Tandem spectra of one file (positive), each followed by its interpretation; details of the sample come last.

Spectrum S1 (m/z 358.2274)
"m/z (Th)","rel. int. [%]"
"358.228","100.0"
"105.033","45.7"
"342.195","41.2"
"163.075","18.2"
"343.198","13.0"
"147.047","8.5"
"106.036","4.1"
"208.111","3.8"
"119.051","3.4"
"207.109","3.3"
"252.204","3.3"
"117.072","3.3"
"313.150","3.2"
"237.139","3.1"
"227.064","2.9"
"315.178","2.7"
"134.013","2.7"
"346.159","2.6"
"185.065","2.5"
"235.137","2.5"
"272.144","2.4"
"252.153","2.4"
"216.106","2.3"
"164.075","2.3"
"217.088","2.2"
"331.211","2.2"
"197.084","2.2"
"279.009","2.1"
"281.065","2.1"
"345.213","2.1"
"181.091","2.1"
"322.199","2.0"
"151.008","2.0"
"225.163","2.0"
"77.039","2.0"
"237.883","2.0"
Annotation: Ion formula probably C24H28N3+. A better scan would help confirm this. Elutes at 5.9 min.

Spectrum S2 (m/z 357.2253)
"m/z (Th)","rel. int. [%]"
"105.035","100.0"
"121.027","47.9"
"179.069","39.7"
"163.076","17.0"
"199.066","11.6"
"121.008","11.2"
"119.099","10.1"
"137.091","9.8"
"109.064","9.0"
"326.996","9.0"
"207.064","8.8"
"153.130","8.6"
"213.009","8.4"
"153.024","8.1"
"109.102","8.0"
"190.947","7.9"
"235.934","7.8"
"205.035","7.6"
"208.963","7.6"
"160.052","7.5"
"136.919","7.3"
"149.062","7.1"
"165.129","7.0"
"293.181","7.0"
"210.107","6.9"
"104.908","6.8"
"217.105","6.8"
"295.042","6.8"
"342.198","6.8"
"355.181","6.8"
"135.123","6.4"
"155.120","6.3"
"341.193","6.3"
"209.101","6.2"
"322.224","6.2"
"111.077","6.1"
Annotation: Ion formula probably C19H33O6+. The call may need more than this one scan. Elutes at 6.2 min.

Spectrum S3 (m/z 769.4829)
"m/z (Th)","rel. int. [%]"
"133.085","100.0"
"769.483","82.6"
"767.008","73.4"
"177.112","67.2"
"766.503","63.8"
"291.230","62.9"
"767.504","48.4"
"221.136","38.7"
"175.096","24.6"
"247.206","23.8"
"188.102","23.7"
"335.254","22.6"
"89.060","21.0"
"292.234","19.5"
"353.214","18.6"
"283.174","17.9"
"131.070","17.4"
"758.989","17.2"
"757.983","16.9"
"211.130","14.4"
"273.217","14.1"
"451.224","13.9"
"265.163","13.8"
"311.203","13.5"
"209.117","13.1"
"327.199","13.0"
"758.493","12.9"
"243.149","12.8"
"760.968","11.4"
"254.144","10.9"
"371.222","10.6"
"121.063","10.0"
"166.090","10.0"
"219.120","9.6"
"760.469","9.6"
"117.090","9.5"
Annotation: Small ions: 131.070 C6H11O3+, 89.060 C4H9O2+. Elutes at 6.9 min.

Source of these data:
Species: Homo sapiens
MS platform: maXis
Study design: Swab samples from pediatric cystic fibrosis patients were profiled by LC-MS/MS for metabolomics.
Method: maXis LC-MS/MS
Clinical group: pediatric cystic fibrosis
Data set: Pediatric CF samples
Accession: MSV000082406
